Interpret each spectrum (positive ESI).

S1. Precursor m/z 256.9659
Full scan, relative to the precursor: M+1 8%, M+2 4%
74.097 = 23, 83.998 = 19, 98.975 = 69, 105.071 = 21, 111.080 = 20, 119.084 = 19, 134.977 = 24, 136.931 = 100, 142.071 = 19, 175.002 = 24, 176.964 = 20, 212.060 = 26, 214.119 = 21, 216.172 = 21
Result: Formula: undetermined. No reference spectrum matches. Observed at 2.5 min.

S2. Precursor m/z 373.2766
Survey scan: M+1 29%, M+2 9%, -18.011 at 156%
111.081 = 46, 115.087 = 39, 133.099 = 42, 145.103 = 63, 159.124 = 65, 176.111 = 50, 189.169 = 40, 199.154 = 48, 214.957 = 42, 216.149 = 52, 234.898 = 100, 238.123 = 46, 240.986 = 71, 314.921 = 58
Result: Best ion formula, uncertain: C24H37O3+. A better scan would help confirm this. Some main peaks are unassigned, so the spectrum may be mixed. Observed at 2.5 min.

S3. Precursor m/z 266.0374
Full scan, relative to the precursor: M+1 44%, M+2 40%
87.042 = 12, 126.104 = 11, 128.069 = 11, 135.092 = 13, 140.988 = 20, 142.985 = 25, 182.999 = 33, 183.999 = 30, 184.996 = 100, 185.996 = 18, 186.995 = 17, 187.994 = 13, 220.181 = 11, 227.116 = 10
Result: Formula: undetermined. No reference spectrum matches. Observed at 2.5 min.

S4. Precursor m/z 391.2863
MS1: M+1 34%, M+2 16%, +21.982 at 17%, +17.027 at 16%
131.086 = 30 "C10H11+", 145.102 = 85 "C11H13+", 149.133 = 29 "C11H17+", 189.129 = 17 "C13H17O+", 191.106 = 20 "C12H15O2+", 199.149 = 32 "C15H19+", 215.180 = 28 "C16H23+", 248.129 = 17, 302.965 = 16, 309.259 = 100 "C23H33+ (CH6O4 lost)", 310.264 = 19, 338.266 = 18, 355.265 = 63 "C24H35O2+ (2 H2O lost)", 376.200 = 19
Result: Tentatively 12-Ketolithocholic acid, CC(CCC(=O)O)C1CCC2C3CCC4CC(O)CCC4(C)C3CC(=O)C12C (C24H38O4, [M+H]+). Class: Steroids and steroid derivatives. Estimated probability 0.63. Observed at 2.5 min.
Structure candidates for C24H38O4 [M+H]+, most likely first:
12-Ketolithocholic acid, CC(CCC(=O)O)C1CCC2C3CCC4CC(O)CCC4(C)C3CC(=O)C12C: 63%
7beta-Hydroxy-12-oxo-5beta-cholan-24-oic Acid, CC(CCC(=O)O)C1CCC2C3C(O)CC4CCCCC4(C)C3CC(=O)C12C: 12%
3a,7k-chenodeoxy-cholic-acid, CC(CCC(=O)O)C1CCC2C3C(=O)CC4CC(O)CCC4(C)C3CCC12C: 5%
not listed: 20%

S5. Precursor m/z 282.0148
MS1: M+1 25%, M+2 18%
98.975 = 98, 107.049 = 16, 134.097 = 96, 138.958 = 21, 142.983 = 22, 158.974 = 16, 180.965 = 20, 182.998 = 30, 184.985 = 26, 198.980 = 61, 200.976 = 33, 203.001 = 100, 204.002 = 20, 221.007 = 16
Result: Formula: undetermined. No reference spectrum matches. Observed at 2.5 min.

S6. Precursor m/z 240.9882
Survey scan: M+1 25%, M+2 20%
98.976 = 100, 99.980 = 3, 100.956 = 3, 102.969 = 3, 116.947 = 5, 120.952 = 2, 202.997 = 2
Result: Reads as inorganic or metal-containing ion. Estimated probability 0.80. Observed at 2.6 min.

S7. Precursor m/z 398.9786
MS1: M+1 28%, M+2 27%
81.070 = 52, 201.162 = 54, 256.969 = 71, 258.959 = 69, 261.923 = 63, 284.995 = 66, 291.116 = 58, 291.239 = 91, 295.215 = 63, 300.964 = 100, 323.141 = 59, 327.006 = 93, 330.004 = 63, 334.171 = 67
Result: Low-mass fragments fit 81.070 C6H9+. Formula: undetermined. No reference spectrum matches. Observed at 2.6 min.

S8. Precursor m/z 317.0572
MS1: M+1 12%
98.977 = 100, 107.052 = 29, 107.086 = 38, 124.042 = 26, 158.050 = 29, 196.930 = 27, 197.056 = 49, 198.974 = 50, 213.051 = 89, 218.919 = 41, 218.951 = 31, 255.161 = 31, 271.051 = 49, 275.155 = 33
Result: Precursor loses CH2O2 to 271.051. Low-mass fragments fit 107.086 C8H11+. Formula: undetermined. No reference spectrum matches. Observed at 2.6 min.

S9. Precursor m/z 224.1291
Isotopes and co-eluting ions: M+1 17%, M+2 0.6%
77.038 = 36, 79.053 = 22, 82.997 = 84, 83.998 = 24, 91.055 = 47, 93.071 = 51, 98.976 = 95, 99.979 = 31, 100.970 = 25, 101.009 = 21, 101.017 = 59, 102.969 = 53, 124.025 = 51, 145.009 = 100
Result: Best ion formula, uncertain: C12H18NO3+. Some main peaks are unassigned, so the spectrum may be mixed. Observed at 2.6 min.

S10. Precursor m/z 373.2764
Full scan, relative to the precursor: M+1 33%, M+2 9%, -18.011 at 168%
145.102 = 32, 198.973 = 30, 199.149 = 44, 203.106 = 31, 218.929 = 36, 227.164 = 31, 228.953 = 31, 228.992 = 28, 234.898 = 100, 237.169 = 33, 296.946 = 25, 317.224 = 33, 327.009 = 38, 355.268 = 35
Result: Best ion formula, uncertain: C24H37O3+. Some main peaks are unassigned, so the spectrum may be mixed. Observed at 2.6 min.

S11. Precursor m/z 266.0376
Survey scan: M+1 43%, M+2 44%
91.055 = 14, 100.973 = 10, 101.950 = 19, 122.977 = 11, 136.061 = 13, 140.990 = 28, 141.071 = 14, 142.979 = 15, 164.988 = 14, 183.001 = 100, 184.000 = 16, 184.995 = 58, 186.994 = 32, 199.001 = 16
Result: Formula: undetermined. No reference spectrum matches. Observed at 2.6 min.

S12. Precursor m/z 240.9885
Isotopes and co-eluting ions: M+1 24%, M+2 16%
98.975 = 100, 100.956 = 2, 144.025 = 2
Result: Reads as inorganic or metal-containing ion. Estimated probability 0.80. Observed at 2.6 min.

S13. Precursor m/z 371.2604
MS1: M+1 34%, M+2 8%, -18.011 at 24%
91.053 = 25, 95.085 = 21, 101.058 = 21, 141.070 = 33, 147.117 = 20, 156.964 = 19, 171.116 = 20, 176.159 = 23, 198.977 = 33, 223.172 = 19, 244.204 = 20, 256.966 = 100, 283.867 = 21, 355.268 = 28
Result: Best ion formula, uncertain: C24H35O3+. Some main peaks are unassigned, so the spectrum may be mixed. Observed at 2.6 min.

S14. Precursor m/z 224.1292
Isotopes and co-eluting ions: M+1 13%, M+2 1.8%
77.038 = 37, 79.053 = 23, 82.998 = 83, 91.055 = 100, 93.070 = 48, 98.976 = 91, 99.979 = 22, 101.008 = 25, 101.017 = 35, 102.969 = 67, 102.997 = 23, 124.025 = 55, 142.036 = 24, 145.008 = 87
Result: Best ion formula, uncertain: C12H18NO3+. Some main peaks are unassigned, so the spectrum may be mixed. Observed at 2.6 min.

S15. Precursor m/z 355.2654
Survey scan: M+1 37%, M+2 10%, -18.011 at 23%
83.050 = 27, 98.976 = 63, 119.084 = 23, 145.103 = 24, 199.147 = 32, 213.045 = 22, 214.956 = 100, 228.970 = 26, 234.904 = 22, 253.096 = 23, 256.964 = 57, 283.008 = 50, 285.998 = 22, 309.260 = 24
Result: Best ion formula, uncertain: C24H35O2+. Some main peaks are unassigned, so the spectrum may be mixed. Observed at 2.6 min.

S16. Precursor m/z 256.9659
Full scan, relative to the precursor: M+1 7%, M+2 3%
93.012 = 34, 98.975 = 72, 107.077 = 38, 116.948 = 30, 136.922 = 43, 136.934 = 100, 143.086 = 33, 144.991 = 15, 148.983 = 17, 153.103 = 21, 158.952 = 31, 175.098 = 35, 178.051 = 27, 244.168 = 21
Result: Formula: undetermined. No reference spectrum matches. Observed at 2.6 min.

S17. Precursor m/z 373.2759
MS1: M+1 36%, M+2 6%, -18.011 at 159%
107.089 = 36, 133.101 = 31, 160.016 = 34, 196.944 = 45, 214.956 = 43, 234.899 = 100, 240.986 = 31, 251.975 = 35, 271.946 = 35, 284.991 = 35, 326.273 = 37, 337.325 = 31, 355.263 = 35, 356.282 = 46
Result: Best ion formula, uncertain: C24H37O3+. Some main peaks are unassigned, so the spectrum may be mixed. Observed at 2.6 min.

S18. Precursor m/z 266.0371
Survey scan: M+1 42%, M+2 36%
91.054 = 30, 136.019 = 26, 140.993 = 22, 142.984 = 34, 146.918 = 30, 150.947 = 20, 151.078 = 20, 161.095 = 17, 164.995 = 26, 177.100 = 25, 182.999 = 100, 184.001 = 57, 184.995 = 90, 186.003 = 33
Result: Formula: undetermined. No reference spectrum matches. Observed at 2.6 min.

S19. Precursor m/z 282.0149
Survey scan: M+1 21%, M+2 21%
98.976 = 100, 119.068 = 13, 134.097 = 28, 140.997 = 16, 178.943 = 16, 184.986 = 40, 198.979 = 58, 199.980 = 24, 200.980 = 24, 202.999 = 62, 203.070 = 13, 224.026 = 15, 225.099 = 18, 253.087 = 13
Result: Formula: undetermined. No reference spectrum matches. Observed at 2.6 min.

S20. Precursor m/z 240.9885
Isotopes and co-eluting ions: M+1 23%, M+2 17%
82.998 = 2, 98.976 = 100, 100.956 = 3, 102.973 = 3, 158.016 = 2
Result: Reads as inorganic or metal-containing ion. Estimated probability 0.80. Observed at 2.6 min.

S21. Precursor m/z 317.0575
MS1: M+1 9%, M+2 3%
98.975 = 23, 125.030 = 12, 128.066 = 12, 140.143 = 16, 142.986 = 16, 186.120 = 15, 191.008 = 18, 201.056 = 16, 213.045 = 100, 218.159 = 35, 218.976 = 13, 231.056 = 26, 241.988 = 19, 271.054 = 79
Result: Precursor loses C3H2O3 to 231.056. Formula: undetermined. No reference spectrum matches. Observed at 2.6 min.

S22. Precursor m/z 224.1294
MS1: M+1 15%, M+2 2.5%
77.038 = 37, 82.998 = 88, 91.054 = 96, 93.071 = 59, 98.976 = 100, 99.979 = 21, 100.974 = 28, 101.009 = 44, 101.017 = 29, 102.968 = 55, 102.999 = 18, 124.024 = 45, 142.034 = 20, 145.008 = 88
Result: Best ion formula, uncertain: C12H18NO3+. Some main peaks are unassigned, so the spectrum may be mixed. Observed at 2.6 min.

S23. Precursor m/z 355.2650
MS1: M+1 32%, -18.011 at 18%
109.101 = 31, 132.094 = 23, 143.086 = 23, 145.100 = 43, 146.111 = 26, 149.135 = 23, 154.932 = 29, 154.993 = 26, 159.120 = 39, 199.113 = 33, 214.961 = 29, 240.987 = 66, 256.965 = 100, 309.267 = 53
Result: Best ion formula, uncertain: C24H35O2+. May be an in-source fragment. Some main peaks are unassigned, so the spectrum may be mixed. Observed at 2.6 min.

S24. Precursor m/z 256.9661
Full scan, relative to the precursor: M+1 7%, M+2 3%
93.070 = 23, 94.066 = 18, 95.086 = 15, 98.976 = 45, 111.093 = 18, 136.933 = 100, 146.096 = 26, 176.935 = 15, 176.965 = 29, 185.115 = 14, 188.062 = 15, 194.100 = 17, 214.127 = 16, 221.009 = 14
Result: Formula: undetermined. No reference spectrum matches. Observed at 2.6 min.

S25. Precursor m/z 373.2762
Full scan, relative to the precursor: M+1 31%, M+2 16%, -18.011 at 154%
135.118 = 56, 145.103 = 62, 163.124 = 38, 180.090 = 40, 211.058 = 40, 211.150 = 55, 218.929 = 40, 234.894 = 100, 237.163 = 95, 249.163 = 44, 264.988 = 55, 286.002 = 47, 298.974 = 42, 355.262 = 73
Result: Best ion formula, uncertain: C24H37O3+. Some main peaks are unassigned, so the spectrum may be mixed. Observed at 2.6 min.

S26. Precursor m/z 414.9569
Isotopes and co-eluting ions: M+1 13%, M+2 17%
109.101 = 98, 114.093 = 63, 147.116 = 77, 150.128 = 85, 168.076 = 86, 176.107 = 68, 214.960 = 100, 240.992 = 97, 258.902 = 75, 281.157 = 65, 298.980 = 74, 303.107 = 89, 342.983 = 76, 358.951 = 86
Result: Low-mass fragments fit 150.128 C10H16N+, 109.101 C8H13+. Formula: undetermined. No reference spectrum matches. Observed at 2.6 min.

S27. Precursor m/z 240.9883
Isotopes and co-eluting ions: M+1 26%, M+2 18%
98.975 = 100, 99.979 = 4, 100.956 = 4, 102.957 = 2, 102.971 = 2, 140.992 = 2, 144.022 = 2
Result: Reads as inorganic or metal-containing ion. Estimated probability 0.80. Observed at 2.6 min.

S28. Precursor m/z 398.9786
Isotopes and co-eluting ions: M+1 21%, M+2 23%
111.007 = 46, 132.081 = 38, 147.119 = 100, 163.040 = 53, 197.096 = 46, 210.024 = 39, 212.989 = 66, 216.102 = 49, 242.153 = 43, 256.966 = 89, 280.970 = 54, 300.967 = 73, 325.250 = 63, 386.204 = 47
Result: Low-mass fragments fit 132.081 C9H10N+. Formula: undetermined. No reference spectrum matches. Observed at 2.6 min.

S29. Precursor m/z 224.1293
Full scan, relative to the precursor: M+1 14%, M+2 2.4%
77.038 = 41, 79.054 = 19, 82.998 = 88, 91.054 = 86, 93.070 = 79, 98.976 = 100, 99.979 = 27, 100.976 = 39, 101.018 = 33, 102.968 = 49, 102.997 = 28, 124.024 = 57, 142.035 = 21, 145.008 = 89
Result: Best ion formula, uncertain: C12H18NO3+. Some main peaks are unassigned, so the spectrum may be mixed. Observed at 2.6 min.
